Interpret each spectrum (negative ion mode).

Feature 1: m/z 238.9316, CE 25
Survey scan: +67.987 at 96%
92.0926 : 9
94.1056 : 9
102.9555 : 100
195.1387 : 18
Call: Reads as inorganic or metal-containing ion. This scan alone may not settle the call. Estimated probability 0.78. RT = 393 s

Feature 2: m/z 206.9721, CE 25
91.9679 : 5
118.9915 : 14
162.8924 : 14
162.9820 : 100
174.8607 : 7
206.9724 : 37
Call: Reads as inorganic or metal-containing ion. Estimated probability 0.80. RT = 393 s

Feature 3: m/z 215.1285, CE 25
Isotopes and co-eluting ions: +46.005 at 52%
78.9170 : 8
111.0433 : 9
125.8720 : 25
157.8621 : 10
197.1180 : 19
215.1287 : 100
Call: The ion is C11H19O4-. This scan alone may not settle the call. RT = 393 s

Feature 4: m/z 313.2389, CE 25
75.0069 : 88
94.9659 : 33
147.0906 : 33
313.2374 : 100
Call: Tentative composition C18H33O4-. Some main peaks are unassigned, so the spectrum may be mixed. RT = 393 s

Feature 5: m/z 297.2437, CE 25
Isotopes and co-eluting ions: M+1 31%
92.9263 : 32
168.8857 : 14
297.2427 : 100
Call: Tentative composition C18H33O3-. This scan alone may not settle the call. RT = 393 s

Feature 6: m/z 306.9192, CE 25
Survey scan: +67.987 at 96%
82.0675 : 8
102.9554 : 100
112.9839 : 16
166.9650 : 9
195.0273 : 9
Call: Reads as inorganic or metal-containing ion. Estimated probability 0.65. RT = 394 s

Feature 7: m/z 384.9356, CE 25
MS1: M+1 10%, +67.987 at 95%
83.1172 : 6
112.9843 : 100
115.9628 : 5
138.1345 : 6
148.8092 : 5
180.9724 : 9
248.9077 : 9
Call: Likely salt cluster ion: C6O6F9Na2-. Estimated probability 0.94. RT = 396 s

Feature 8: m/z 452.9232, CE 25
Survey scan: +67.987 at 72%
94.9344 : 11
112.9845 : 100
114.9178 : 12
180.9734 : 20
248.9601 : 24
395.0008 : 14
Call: Reads as inorganic or metal-containing ion. Estimated probability 0.80. RT = 396 s

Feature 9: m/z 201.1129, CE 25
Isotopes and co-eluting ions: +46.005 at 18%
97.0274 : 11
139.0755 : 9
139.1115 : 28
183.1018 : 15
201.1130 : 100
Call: Tentative composition C10H17O4-. This scan alone may not settle the call. RT = 396 s

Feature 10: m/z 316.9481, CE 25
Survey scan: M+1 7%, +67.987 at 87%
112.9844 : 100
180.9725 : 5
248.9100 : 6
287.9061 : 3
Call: Reads as inorganic or metal-containing ion. Estimated probability 0.80. RT = 397 s

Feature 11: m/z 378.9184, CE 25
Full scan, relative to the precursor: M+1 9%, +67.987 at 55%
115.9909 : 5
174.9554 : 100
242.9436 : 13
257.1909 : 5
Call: Reads as inorganic or metal-containing ion. Estimated probability 0.65. RT = 397 s

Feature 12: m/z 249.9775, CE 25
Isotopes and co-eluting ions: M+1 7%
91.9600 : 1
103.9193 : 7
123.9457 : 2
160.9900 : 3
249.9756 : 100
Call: Reads as inorganic or metal-containing ion. Estimated probability 0.65. RT = 397 s

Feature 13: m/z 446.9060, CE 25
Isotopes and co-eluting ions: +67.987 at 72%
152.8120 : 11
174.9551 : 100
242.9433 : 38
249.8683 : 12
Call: Reads as inorganic or metal-containing ion. Estimated probability 0.65. RT = 397 s

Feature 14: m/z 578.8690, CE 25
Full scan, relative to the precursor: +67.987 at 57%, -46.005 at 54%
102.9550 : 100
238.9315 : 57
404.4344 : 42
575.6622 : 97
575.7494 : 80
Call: Reads as inorganic or metal-containing ion. Estimated probability 0.65. RT = 398 s

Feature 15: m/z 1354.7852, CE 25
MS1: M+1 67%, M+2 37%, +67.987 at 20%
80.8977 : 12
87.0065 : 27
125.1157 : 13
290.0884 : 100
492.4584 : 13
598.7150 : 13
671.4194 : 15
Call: Tentative composition C65H116N3O26-. Estimated probability 0.59. RT = 399 s.
Peak formulas, by exact mass: 290.0884 C11H16NO8-; 492.4584 C35H58N-
Structure candidates for C65H117N3O26 [M-H]-, most likely first: GM2 d18:1/16:0, CCCCCCCCCCCCCC=CC(O)C(COC1OC(CO)C(OC2OC(CO)C(OC3OC(CO)C(O)C(O)C3NC(C)=O)C(OC3(C(=O)O)CC(O)C(NC(C)=O)C(C(O)C(O)CO)O3)C2O)C(O)C1O)NC(=O)CCCCCCCCCCCCCCC, p=0.22; GM2 d20:1/14:0, CCCCCCCCCCCCCCCC=CC(O)C(COC1OC(CO)C(OC2OC(CO)C(OC3OC(CO)C(O)C(O)C3NC(C)=O)C(OC3(C(=O)O)CC(O)C(NC(C)=O)C(C(O)C(O)CO)O3)C2O)C(O)C1O)NC(=O)CCCCCCCCCCCCC, p=0.06; GM2 d18:0/16:1, CCCCCCCCCC=CCCCCC(=O)NC(COC1OC(CO)C(OC2OC(CO)C(OC3OC(CO)C(O)C(O)C3NC(C)=O)C(OC3(C(=O)O)CC(O)C(NC(C)=O)C(C(O)C(O)CO)O3)C2O)C(O)C1O)C(O)CCCCCCCCCCCCCCC, p=0.04; CCCCCCCCCCCCCC=CC(O)C(COC1OC(CO)C(OC2OC(CO)C(OC3OC(COC4(C(=O)O)CC(O)C(NC(C)=O)C(C(O)C(O)CO)O4)C(O)C(O)C3NC(C)=O)C(O)C2O)C(O)C1O)NC(=O)CCCCCCCCCCCCCCC, p=0.04; GM2 d20:0/14:1, CCCCC=CCCCCCCCC(=O)NC(COC1OC(CO)C(OC2OC(CO)C(OC3OC(CO)C(O)C(O)C3NC(C)=O)C(OC3(C(=O)O)CC(O)C(NC(C)=O)C(C(O)C(O)CO)O3)C2O)C(O)C1O)C(O)CCCCCCCCCCCCCCCCC, p=0.04; none of these, p=0.60

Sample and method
Acquired on: Thermo Q Exactive Orbitrap
This injection: run type: pooled QC; method: negative ion mode; material: Renal cancer cells (RCC4); sample source: Renal cancer cells (RCC4) Factor Value[Ion
Title: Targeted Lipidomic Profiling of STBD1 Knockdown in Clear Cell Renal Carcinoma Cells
